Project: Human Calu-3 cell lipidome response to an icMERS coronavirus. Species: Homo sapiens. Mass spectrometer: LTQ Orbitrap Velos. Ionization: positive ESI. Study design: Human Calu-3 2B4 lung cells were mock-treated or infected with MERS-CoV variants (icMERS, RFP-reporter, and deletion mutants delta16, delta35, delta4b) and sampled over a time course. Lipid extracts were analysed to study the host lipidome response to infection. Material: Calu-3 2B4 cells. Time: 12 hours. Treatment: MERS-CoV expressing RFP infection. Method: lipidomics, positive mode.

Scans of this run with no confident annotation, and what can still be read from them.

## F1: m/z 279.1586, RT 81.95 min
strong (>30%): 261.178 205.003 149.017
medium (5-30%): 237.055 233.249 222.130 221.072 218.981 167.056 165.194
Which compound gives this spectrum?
Ion formula C16H23O4+; adduct and structure open. This scan alone may not settle the call. Much of the strong signal is not assigned to this ion.

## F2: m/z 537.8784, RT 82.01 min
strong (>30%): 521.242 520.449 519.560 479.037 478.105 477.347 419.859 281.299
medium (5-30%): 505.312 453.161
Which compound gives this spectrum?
Likely inorganic or metal-containing ion. This scan alone may not settle the call. (p = 0.78)

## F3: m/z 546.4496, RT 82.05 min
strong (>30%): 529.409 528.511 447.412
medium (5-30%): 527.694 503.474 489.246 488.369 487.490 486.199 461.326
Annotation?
Best ion formula, uncertain: C34H60NO4+. This scan alone may not settle the call.

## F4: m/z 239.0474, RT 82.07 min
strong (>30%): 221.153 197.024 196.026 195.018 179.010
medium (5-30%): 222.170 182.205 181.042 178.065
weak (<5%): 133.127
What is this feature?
Likely inorganic or metal-containing ion. This scan alone may not settle the call. (p = 0.78)

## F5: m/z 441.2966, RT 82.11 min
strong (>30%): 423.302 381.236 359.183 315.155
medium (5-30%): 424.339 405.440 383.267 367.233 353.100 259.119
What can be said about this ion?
Best ion formula, uncertain: C26H42NaO4+. This ion alone may not settle the call.

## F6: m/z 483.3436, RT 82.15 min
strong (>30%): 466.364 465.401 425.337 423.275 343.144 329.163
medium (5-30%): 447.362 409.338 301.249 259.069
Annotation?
Best ion formula, uncertain: C29H48NaO4+. This ion alone may not settle the call.

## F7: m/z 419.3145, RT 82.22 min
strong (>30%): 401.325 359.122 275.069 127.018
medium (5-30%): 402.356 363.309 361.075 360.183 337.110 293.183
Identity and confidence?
Best ion formula, uncertain: C26H43O4+. This scan alone may not settle the call. Much of the strong signal is not assigned to this ion.

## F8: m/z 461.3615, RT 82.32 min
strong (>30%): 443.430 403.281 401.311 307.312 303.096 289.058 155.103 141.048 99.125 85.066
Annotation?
Best ion formula, uncertain: C29H49O4+. This scan alone may not settle the call. Much of the strong signal is not assigned to this ion.

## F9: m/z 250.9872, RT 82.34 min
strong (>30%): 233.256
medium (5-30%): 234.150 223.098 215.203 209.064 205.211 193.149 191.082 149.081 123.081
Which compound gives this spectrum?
Likely inorganic or metal-containing ion. This scan alone may not settle the call. (p = 0.78)

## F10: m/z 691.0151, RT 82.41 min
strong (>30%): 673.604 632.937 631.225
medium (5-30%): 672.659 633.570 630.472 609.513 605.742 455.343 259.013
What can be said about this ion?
Likely inorganic or metal-containing ion. This scan alone may not settle the call. (p = 0.78)

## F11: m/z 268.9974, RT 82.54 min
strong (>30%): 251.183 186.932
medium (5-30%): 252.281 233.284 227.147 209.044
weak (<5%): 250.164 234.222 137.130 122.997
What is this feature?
Likely salt cluster ion: C6H9O6Na4+. This scan alone may not settle the call. (p = 0.95)

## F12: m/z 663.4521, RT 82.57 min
strong (>30%): 551.328 [C34H48O4P+] 495.266 [C30H40O4P+]
medium (5-30%): 607.391 [C38H56O4P+ (C4H8 lost)] 439.204 [C26H32O4P+]
weak (<5%): 663.453 [precursor]
Best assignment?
Tentatively Tris(2,4-di-tert-butylphenyl)phosphate, CC(C)(C)c1ccc(OP(=O)(Oc2ccc(C(C)(C)C)cc2C(C)(C)C)Oc2ccc(C(C)(C)C)cc2C(C)(C)C)c(C(C)(C)C)c1 (C42H63O4P, [M+H]+). (p = 0.54).
Candidates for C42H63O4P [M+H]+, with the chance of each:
0.54 Tris(2,4-di-tert-butylphenyl)phosphate, CC(C)(C)c1ccc(OP(=O)(Oc2ccc(C(C)(C)C)cc2C(C)(C)C)Oc2ccc(C(C)(C)C)cc2C(C)(C)C)c(C(C)(C)C)c1
0.04 tris(3,5-ditert-butylphenyl) phosphate, CC(C)(C)c1cc(OP(=O)(Oc2cc(C(C)(C)C)cc(C(C)(C)C)c2)Oc2cc(C(C)(C)C)cc(C(C)(C)C)c2)cc(C(C)(C)C)c1
0.42 something else

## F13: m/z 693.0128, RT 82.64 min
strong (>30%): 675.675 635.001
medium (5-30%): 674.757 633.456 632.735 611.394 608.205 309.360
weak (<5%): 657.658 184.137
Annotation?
Likely inorganic or metal-containing ion. This scan alone may not settle the call. (p = 0.78)

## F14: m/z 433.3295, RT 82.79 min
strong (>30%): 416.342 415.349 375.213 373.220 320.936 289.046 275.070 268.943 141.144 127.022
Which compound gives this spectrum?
Best ion formula, uncertain: C27H45O4+. Much of the strong signal is not assigned to this ion.

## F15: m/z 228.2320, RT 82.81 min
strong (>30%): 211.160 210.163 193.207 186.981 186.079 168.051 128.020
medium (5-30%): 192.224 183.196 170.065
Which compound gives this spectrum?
Best ion formula, uncertain: C14H30NO+. This scan alone may not settle the call. Much of the strong signal is not assigned to this ion.

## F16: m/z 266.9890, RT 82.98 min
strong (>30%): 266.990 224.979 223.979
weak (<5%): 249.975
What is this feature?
Likely inorganic or metal-containing ion. (p = 0.80)

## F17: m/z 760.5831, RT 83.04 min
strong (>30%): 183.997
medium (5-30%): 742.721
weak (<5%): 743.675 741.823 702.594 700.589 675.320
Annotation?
Best ion formula, uncertain: C42H83NO8P+. This scan alone may not settle the call. Much of the strong signal is not assigned to this ion.

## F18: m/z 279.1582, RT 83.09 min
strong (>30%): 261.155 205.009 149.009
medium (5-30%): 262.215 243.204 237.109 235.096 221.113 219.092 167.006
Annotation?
Ion formula C16H23O4+; adduct and structure open. This scan alone may not settle the call. Much of the strong signal is not assigned to this ion.

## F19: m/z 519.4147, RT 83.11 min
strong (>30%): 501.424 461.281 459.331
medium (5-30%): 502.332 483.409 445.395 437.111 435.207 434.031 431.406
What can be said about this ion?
Best ion formula, uncertain: C31H55N2O4+. This scan alone may not settle the call.

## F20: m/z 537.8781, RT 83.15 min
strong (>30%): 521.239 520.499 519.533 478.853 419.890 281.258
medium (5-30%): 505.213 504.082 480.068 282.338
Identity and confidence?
Likely inorganic or metal-containing ion. This scan alone may not settle the call. (p = 0.78)

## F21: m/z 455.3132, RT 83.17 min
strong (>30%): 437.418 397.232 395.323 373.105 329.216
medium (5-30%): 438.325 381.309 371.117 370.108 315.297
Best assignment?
Best ion formula, uncertain: C27H44NaO4+. This ion alone may not settle the call.

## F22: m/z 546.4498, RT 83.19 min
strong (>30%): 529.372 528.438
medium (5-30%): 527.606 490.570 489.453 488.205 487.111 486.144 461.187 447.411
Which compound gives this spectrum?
Best ion formula, uncertain: C34H60NO4+.

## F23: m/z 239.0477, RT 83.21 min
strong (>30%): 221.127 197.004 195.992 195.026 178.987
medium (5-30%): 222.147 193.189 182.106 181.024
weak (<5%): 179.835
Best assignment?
Likely inorganic or metal-containing ion. This scan alone may not settle the call. (p = 0.78)

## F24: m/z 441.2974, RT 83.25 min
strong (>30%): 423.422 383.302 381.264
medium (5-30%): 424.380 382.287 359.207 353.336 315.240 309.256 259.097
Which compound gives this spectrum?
Best ion formula, uncertain: C26H42NaO4+. This scan alone may not settle the call. Much of the strong signal is not assigned to this ion.

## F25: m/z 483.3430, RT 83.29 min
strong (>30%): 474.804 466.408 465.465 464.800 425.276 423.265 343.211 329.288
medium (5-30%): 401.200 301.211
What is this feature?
Best ion formula, uncertain: C29H48NaO4+. This ion alone may not settle the call.

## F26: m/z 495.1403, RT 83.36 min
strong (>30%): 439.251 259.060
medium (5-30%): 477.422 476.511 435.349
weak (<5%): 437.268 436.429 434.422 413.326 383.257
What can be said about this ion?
Best ion formula, uncertain: C23H25ClN4NaO5+. This ion alone may not settle the call. (p = 0.62)

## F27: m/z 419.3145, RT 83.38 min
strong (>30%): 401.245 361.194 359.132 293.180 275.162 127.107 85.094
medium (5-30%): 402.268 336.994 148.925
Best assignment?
Best ion formula, uncertain: C26H43O4+. Much of the strong signal is not assigned to this ion.

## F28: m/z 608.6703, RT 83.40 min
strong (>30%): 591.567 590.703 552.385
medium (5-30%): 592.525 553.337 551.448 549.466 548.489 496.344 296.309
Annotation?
Likely inorganic or metal-containing ion. (p = 0.80)

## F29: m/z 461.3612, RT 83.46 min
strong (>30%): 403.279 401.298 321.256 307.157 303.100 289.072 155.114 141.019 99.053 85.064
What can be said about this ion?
Best ion formula, uncertain: C29H49O4+. Much of the strong signal is not assigned to this ion.

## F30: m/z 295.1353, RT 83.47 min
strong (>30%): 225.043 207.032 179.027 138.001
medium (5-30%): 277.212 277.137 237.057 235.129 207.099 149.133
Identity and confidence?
Low-mass fragments fit 149.133 C11H17+. No formula scored well. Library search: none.
